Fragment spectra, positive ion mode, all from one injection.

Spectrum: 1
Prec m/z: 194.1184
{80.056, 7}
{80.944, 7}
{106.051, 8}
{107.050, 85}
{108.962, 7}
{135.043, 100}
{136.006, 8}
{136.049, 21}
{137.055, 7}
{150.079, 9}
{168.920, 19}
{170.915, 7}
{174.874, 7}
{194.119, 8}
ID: Best ion formula, uncertain: C11H16NO2+. This scan alone may not settle the call. tR 224 s.

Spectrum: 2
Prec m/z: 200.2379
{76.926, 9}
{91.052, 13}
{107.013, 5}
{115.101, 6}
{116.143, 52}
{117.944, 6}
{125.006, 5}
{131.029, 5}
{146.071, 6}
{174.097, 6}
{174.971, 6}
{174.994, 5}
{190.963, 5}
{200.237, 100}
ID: Best ion formula, uncertain: C13H30N+. tR 230 s.

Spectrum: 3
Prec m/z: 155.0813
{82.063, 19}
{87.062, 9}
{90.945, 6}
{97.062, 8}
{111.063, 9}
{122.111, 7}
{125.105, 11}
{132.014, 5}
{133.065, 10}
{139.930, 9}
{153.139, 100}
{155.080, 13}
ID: Best ion formula, uncertain: C7H11N2O2+. Some main peaks are unassigned, so the spectrum may be mixed. tR 238 s.

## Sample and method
Acquired on: maXis
Study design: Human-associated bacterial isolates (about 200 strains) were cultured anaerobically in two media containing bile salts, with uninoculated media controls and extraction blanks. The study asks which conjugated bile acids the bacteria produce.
Run type: blank
Method: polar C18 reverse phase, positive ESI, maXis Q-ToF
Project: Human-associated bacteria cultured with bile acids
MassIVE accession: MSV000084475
